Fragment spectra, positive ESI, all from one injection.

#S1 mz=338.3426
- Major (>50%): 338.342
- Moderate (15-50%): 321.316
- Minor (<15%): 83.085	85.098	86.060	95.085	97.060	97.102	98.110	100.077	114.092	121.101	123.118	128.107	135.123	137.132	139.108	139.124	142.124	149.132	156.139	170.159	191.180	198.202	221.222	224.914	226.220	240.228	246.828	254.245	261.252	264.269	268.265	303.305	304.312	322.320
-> Likely the lipid FA 22:1 amide (C22H43NO, [M+H]+). Retention time: 8.3 min.
Annotated peaks: 83.085: C6H11+ | 86.060: C4H8NO+ | 95.085: C7H11+ | 97.102: C7H13+ | 100.077: C5H10NO+ | 114.092: C6H12NO+ | 121.101: C9H13+ | 128.107: C7H14NO+ | 137.132: C10H17+ | 149.132: C11H17+ loss of C11H27NO | 156.139: C9H18NO+ loss of C13H26 | 264.269: C18H34N+ loss of C4H10O | 268.265: C17H34NO+ loss of C5H10 | 303.305: C22H39+ loss of H2O + NH3 | 321.316: C22H41O+ loss of NH3 | 338.342: precursor

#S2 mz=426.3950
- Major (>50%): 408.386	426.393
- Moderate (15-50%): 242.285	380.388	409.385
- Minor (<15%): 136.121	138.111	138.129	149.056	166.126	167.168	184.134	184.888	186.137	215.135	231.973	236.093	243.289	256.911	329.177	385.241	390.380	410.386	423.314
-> Composition C26H52NO3+; not identified further. A better scan would help confirm this. Retention time: 7.7 min.
Annotated peaks: 138.129: C9H16N+ | 184.134: C10H18NO2+ | 242.285: C16H36N+ loss of C10H16O3 | 380.388: C25H50NO+ loss of CH2O2 | 408.386: C26H50NO2+ loss of H2O | 426.393: precursor

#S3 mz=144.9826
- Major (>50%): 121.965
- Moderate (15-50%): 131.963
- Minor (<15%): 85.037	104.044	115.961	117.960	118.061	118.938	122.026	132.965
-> Probably not a sample metabolite as such: iron adduct ion, FeC3H7NO2+. Retention time: 8.1 min.

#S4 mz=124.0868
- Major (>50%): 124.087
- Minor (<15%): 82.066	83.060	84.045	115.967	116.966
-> Composition C6H10N3+; not identified further. Retention time: 8.4 min.

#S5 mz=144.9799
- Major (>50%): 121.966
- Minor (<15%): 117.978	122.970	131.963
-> Likely inorganic or metal-containing ion. Retention time: 8.7 min.

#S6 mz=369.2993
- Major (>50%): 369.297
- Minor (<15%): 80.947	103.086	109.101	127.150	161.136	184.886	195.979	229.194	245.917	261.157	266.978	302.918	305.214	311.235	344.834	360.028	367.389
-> Best ion formula, uncertain: C22H41O4+. A better scan would help confirm this. Retention time: 7.2 min.

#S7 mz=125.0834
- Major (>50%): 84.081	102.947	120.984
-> Best ion formula, uncertain: C5H9N4+. A better scan would help confirm this. Retention time: 7.9 min.

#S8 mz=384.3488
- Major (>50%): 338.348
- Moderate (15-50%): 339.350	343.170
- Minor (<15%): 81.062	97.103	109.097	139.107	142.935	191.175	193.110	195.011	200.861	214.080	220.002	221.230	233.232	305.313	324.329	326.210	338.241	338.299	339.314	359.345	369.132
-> Composition C23H46NO3+; not identified further. A better scan would help confirm this. Retention time: 7.6 min.

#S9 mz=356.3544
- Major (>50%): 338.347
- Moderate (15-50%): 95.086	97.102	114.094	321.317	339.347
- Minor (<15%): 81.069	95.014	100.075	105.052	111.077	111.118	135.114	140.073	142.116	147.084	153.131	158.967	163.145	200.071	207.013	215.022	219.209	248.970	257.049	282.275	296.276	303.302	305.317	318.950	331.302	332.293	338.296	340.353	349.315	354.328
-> Best ion formula, uncertain: C22H46NO2+. Retention time: 7.0 min.

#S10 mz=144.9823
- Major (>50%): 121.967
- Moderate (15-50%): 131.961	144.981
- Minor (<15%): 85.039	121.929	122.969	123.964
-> Likely inorganic or metal-containing ion. Retention time: 8.5 min.

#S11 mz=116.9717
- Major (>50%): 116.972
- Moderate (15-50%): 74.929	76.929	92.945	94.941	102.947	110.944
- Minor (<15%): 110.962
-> Likely inorganic or metal-containing ion. Retention time: 8.4 min.

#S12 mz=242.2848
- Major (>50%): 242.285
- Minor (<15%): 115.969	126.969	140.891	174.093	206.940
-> Composition C16H36N+; not identified further. Retention time: 7.7 min.

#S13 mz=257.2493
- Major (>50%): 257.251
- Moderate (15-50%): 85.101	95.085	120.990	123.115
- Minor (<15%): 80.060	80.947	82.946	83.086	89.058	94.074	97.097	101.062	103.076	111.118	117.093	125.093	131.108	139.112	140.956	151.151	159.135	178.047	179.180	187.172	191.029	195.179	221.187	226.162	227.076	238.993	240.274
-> No annotation. Retention time: 7.5 min.

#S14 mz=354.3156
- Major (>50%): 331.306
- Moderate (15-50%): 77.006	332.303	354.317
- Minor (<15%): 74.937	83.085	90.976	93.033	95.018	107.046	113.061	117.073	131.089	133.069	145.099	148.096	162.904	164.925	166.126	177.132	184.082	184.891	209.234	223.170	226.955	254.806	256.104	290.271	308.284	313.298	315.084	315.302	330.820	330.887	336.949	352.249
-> No annotation. Retention time: 8.1 min.

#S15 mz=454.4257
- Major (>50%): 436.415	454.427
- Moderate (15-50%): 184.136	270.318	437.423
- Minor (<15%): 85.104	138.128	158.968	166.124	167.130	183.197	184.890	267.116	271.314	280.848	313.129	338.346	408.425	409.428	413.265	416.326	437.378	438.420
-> [M+H]+ of C28H55NO3; a weak lead is 10-(octadecylamino)-10-oxodecanoic acid, CCCCCCCCCCCCCCCCCCNC(=O)CCCCCCCCC(=O)O or something close to it. Class: Fatty Acyls. Retention time: 8.2 min.
Structure candidates for C28H55NO3 [M+H]+, most likely first: 10-(octadecylamino)-10-oxodecanoic acid, CCCCCCCCCCCCCCCCCCNC(=O)CCCCCCCCC(=O)O, p=0.64 | none of these, p=0.36
Annotated peaks: 138.128: C9H16N+ | 270.318: C18H40N+ loss of C10H16O3 | 436.415: C28H54NO2+ loss of H2O | 454.427: precursor

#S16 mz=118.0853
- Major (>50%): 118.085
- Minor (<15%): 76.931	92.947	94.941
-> Best ion formula, uncertain: C5H12NO2+. Retention time: 8.5 min.

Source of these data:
Mass spectrometer: impact
Method: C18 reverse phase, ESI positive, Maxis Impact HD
Run type: blank
Title: Malawi Legume Study
